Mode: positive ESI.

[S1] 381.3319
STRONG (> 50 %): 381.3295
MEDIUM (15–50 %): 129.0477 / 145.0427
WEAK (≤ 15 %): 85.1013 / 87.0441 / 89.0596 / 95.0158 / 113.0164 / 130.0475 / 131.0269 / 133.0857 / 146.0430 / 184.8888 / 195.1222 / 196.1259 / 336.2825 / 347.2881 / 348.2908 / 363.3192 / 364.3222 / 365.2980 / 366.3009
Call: Mass differences fit H2O to 363.3192. RT = 10.6 min

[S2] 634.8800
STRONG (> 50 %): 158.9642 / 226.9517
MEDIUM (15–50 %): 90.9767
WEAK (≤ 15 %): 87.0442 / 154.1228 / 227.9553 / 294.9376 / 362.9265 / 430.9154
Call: Likely inorganic or metal-containing ion. RT = 10.8 min

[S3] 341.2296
STRONG (> 50 %): 341.2301 [C17H34NaO5+ (precursor)]
WEAK (≤ 15 %): 80.9481 / 81.0699 [C6H9+] / 83.0855 [C6H11+] / 91.9272 / 95.0857 [C7H11+] / 109.1010 [C8H13+] / 123.1172 [C9H15+] / 135.1164 [C10H15+] / 307.2611
Call: Best ion formula, uncertain: C17H34NaO5+. RT = 10.7 min

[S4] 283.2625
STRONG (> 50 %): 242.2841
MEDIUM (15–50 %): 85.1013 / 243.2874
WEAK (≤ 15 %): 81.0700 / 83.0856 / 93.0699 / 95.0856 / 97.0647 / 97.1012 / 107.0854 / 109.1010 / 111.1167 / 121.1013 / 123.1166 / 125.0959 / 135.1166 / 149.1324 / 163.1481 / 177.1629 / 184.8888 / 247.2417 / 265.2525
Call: Likely formula C18H34O2 ([M+H]+, ion C18H35O2+). Much of the strong signal is not assigned to this ion. RT = 10.6 min

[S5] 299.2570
STRONG (> 50 %): 83.0857 [C6H11+] / 95.0855 [C7H11+] / 97.1012 [C7H13+] / 184.8889
MEDIUM (15–50 %): 81.0700 [C6H9+] / 85.1013 [C6H13+] / 89.0599 / 90.9768 / 99.0804 [C6H11O+] / 109.1013 [C8H13+ (loss of C10H22O3)] / 111.1168 [C8H15+ (loss of C10H20O3)] / 113.0960 [C7H13O+ (loss of C11H22O2)] / 123.1168 [C9H15+ (loss of C9H20O3)] / 135.1167 [C10H15+ (loss of C8H20O3)] / 162.9978 / 185.8889 / 245.2259 [C18H29+ (loss of 3 H2O)] / 299.2572 [C18H35O3+ (precursor)]
WEAK (≤ 15 %): 85.0650 [C5H9O+] / 147.1165 [C11H15+ (loss of C7H20O3)] / 149.1326 [C11H17+ (loss of C7H18O3)] / 263.2374 [C18H31O+ (loss of 2 H2O)]
Call: Likely formula C18H34O3 ([M+H]+, ion C18H35O3+). A better scan would help confirm this. RT = 10.7 min.
Chance of each structure for C18H34O3 [M+H]+: FA 18:1+1O, CCCCCCCCC1OC1CCCCCCCC(=O)O (0.28); 10-Oxooctadecanoic acid, CCCCCCCCC(=O)CCCCCCCCC(=O)O (0.04); 12-Oxooctadecanoic acid, CCCCCCC(=O)CCCCCCCCCCC(=O)O (0.03); not listed (0.65)

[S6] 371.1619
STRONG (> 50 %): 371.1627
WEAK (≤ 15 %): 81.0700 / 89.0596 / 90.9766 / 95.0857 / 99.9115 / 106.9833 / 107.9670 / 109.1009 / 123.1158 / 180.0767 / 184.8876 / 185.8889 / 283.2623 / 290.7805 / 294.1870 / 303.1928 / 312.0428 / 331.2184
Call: Likely metal adduct ion. A better scan would help confirm this. RT = 10.8 min

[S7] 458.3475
STRONG (> 50 %): 89.0597 / 121.0647 [C8H9O+] / 133.0858 / 165.0910 [C10H13O2+] / 315.1799 [C16H27O6+ (loss of C9H21N)]
MEDIUM (15–50 %): 85.1013 [C6H13+] / 209.1164 [C12H17O3+] / 247.2051 [C17H27O+] / 291.2301 / 316.1826 / 371.1827 / 441.3234 [C25H45O6+ (loss of NH3)]
WEAK (≤ 15 %): 147.0806 [C10H11O+] / 149.0963 [C10H13O+] / 166.0943 / 177.1124 / 184.8892 / 185.8891 / 186.8868 / 227.1284 [C12H19O4+] / 271.1545 [C14H23O5+ (loss of C11H25NO)] / 442.3258
Call: [M+NH4]+ of C25H44O6; a weak lead is CCCCCCCCCc1ccc(OCCOCCOCCOCCOCCO)cc1 or something close to it. Likely class: Benzene and substituted derivatives. RT = 10.7 min.
Chance of each structure for C25H44O6 [M+NH4]+: CCCCCCC(C)(C)c1ccc(OCCOCCOCCOCCOCCO)cc1 (0.28); CCCCCCCCCc1ccc(OCCOCCOCCOCCOCCO)cc1 (0.14); not listed (0.58)

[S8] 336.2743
STRONG (> 50 %): 85.1013 [C6H13+] / 89.0598 / 90.9767 / 151.0965 [C6H15O4+ (loss of C11H23NO)] / 158.9641
MEDIUM (15–50 %): 133.0856 / 179.0918 [C7H15O5+ (loss of C10H23N)] / 184.8884 / 226.9516 / 291.2527 [C16H35O4+ (loss of CH3NO)]
WEAK (≤ 15 %): 81.0700 [C6H9+] / 83.0855 [C6H11+] / 86.1044 / 95.0853 [C7H11+] / 99.1164 [C7H15+] / 107.0702 [C4H11O3+] / 109.1010 [C8H13+] / 163.1482 [C12H19+ (loss of C5H19NO5)] / 200.8630 / 243.1186 / 319.1663 / 319.2477 [C17H35O5+ (loss of NH3)]
Call: Likely formula C17H34O5 ([M+NH4]+, ion C17H38NO5+). RT = 10.7 min.
Chance of each structure for C17H34O5 [M+NH4]+: CCCCCCCCCCOCCOCCOCCOC=O (in silico) (0.16); not listed (0.84)

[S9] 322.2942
STRONG (> 50 %): 89.0597 / 151.0965 [C6H15O4+ (loss of C11H25N)]
MEDIUM (15–50 %): 85.1013 [C6H13+] / 133.0859
WEAK (≤ 15 %): 86.1045 / 90.0630 / 97.1012 / 99.1166 / 107.0703 [C4H11O3+] / 109.1015 / 134.0895 / 152.0999 / 184.8891 / 185.8891 / 186.8888 / 305.2702 [C17H37O4+ (loss of NH3)] / 306.2710
Call: [M+NH4]+ of C17H36O4; a weak lead is 2-[2-(2-undecoxyethoxy)ethoxy]ethanol, CCCCCCCCCCCOCCOCCOCCO or something close to it. Likely class: Organooxygen compounds. RT = 10.6 min.
Chance of each structure for C17H36O4 [M+NH4]+: 2-[2-(2-undecoxyethoxy)ethoxy]ethanol, CCCCCCCCCCCOCCOCCOCCO (0.69); 2-[2-[2-(9-methyldecoxy)ethoxy]ethoxy]ethanol, CC(C)CCCCCCCCOCCOCCOCCO (0.07); not listed (0.24)

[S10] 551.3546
STRONG (> 50 %): 551.3552 [C29H52NaO8+ (precursor)]
WEAK (≤ 15 %): 87.0441 [C4H7O2+] / 111.0417 [C4H8NaO2+] / 127.0365 [C4H8NaO3+] / 199.0937 [C8H16NaO4+] / 287.1468 / 465.2455 [C23H38NaO8+ (loss of C6H14)] / 466.2476
Call: Likely formula C29H52O8 ([M+Na]+, ion C29H52NaO8+). Likely class: Benzene and substituted derivatives. A better scan would help confirm this. RT = 10.7 min.
Chance of each structure for C29H52O8 [M+Na]+: CCCCCCC(C)(C)c1ccc(OCCOCCOCCOCCOCCOCCOCCO)cc1 (0.44); CCC(C)(C)CC(C)(C)c1ccc(OCCOCCOCCOCCOCCOCCOCCO)cc1 (in silico) (0.03); not listed (0.53)

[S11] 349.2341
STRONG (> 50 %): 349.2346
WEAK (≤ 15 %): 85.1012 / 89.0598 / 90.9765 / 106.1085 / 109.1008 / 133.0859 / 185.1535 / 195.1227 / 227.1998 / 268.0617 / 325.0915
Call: Unknown. RT = 10.7 min

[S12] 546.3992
STRONG (> 50 %): 89.0597 / 133.0858
MEDIUM (15–50 %): 85.1013 [C6H13+] / 121.0648 [C8H9O+] / 165.0911 [C10H13O2+] / 177.1122 / 247.2054 [C17H27O+] / 291.2312 [C19H31O2+] / 403.2325 [C20H35O8+ (loss of C9H21N)] / 529.3741 [C29H53O8+ (loss of NH3)]
WEAK (≤ 15 %): 87.0441 [C4H7O2+] / 90.0629 / 134.0893 / 147.0805 [C10H11O+] / 209.1172 [C12H17O3+] / 248.2088 / 292.2353 / 315.1795 [C16H27O6+] / 335.2579 / 404.2375 / 447.3449 [C28H47O4+ (loss of CH9NO4)] / 530.3766
Call: [M+NH4]+ of C29H52O8; a weak lead is CCCCCCCCCc1ccc(OCCOCCOCCOCCOCCOCCOCCO)cc1 or something close to it. Likely class: Benzene and substituted derivatives. RT = 10.7 min.
Chance of each structure for C29H52O8 [M+NH4]+: CCCCCCCCCc1ccc(OCCOCCOCCOCCOCCOCCOCCO)cc1 (0.22); CCCCCCC(C)(C)c1ccc(OCCOCCOCCOCCOCCOCCOCCO)cc1 (0.18); not listed (0.60)

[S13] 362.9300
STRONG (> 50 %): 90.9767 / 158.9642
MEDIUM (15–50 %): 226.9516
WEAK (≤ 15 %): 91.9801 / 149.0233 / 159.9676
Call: Reads as salt cluster ion (C2H9O10SNa6+). RT = 10.7 min

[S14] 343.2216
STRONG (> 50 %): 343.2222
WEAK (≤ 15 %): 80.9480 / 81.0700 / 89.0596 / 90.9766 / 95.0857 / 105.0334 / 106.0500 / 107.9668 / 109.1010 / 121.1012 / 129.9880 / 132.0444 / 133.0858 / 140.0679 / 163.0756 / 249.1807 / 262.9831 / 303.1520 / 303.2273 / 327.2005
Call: Not annotated. RT = 10.7 min

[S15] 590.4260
STRONG (> 50 %): 89.0597 / 133.0859
MEDIUM (15–50 %): 85.1013 [C6H13+] / 121.0648 [C8H9O+] / 165.0912 [C10H13O2+] / 177.1121 / 247.2055 [C17H27O+] / 291.2316 [C19H31O2+] / 573.3991 [C31H57O9+ (loss of NH3)]
WEAK (≤ 15 %): 87.0441 [C4H7O2+] / 131.0702 [C6H11O3+] / 134.0892 / 147.0806 [C10H11O+] / 149.0962 [C10H13O+] / 209.1174 [C12H17O3+] / 248.2098 / 292.2348 / 335.2567 / 447.2592 [C22H39O9+ (loss of C9H21N)] / 447.3477 [C28H47O4+ (loss of C3H13NO5)] / 574.4053 / 590.4225 [C31H60NO9+ (precursor)]
Call: [M+NH4]+ of C31H56O9; a weak lead is CCCCCCCCCc1ccc(OCCOCCOCCOCCOCCOCCOCCOCCO)cc1 or something close to it. Likely class: Phenol ethers. RT = 10.7 min.
Chance of each structure for C31H56O9 [M+NH4]+: CCCCCCCCCc1ccc(OCCOCCOCCOCCOCCOCCOCCOCCO)cc1 (0.30); CCCCCCC(C)(C)c1ccc(OCCOCCOCCOCCOCCOCCOCCOCCO)cc1 (0.20); not listed (0.50)

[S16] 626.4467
STRONG (> 50 %): 157.1224 [C9H17O2+]
MEDIUM (15–50 %): 87.0441 [C4H7O2+] / 90.9766 / 99.0803 [C6H11O+] / 115.0754 [C6H11O2+] / 158.9638 / 218.9195 / 226.9513
WEAK (≤ 15 %): 81.0698 [C6H9+] / 82.9449 / 117.0911 [C6H13O2+] / 133.0857 [C6H13O3+] / 158.1264 / 215.1651 [C12H23O3+] / 447.3473 [C28H47O4+ (loss of C3H17NO7)] / 463.4799 / 473.4348 / 626.4456 [C31H64NO11+ (precursor)]
Call: Likely formula C31H60O11 ([M+NH4]+, ion C31H64NO11+). RT = 10.7 min

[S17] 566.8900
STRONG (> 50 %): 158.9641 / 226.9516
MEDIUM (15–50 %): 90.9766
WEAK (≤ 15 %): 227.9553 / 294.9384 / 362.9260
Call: Likely inorganic or metal-containing ion. RT = 10.7 min

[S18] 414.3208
STRONG (> 50 %): 89.0597 / 121.0647 [C8H9O+] / 271.1537 [C14H23O5+ (loss of C9H21N)]
MEDIUM (15–50 %): 85.1012 [C6H13+] / 119.0854 [C9H11+] / 133.0860 / 165.0911 [C10H13O2+] / 272.1572
WEAK (≤ 15 %): 90.9766 / 93.0699 [C7H9+] / 122.0682 / 123.0239 / 166.0947 / 177.1120 / 209.1173 [C12H17O3+] / 243.0714 / 247.2059 / 291.2318 / 346.2401 / 373.1625 / 397.2938 [C23H41O5+ (loss of NH3)] / 398.2988
Call: [M+NH4]+ of C23H40O5; a weak lead is nonoxynol 4, CCCCCCCCCc1ccc(OCCOCCOCCOCCO)cc1 or something close to it. RT = 10.7 min.
Chance of each structure for C23H40O5 [M+NH4]+: CCCCCCC(C)(C)c1ccc(OCCOCCOCCOCCO)cc1 (0.30); nonoxynol 4, CCCCCCCCCc1ccc(OCCOCCOCCOCCO)cc1 (0.19); not listed (0.51)

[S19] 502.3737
STRONG (> 50 %): 89.0598 / 133.0859 / 359.2064 [C18H31O7+ (loss of C9H21N)]
MEDIUM (15–50 %): 85.1014 [C6H13+] / 121.0648 [C8H9O+] / 162.9978 / 165.0909 [C10H13O2+] / 177.1122 / 247.2061 [C17H27O+] / 291.2311 / 485.3473 [C27H49O7+ (loss of NH3)] / 486.3516
WEAK (≤ 15 %): 90.9766 / 134.0895 / 147.0805 [C10H11O+] / 149.0963 [C10H13O+] / 166.0943 / 184.8884 / 209.1171 [C12H17O3+] / 292.2347 / 298.9726 / 360.2092
Call: [M+NH4]+ of C27H48O7; a weak lead is CCCCCCCCCc1ccc(OCCOCCOCCOCCOCCOCCO)cc1 or something close to it. Likely class: Benzene and substituted derivatives. RT = 10.7 min.
Chance of each structure for C27H48O7 [M+NH4]+: CCCCCCC(C)(C)c1ccc(OCCOCCOCCOCCOCCOCCO)cc1 (0.21); CCCCCCCCCc1ccc(OCCOCCOCCOCCOCCOCCO)cc1 (0.14); not listed (0.65)

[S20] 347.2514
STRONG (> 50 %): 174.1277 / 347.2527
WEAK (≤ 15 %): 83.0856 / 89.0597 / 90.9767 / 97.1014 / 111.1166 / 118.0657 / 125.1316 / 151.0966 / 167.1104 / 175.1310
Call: Possibly a dimer of the ion at 174.1277. RT = 10.8 min

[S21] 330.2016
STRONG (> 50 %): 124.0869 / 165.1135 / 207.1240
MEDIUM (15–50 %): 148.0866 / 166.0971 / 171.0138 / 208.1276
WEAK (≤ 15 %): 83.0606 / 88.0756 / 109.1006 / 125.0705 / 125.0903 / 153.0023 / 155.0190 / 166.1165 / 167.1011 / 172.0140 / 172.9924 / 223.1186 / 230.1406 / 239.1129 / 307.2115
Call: Candidate ion formulas, none certain: C15H28N3O5+, score 0.17. RT = 10.7 min

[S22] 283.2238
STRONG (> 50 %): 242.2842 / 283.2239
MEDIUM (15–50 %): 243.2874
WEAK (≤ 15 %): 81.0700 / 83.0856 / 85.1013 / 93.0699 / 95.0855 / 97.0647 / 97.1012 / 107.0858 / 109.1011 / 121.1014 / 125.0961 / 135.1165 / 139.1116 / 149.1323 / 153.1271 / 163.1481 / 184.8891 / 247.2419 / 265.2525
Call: Best ion formula, uncertain: C15H32NaO3+. This ion alone may not settle the call. RT = 10.7 min

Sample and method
Mass spectrometer: Q Exactive
Method: positive mode
Run type: blank
Title: Marine DOM Hawaii K-Bay Survey
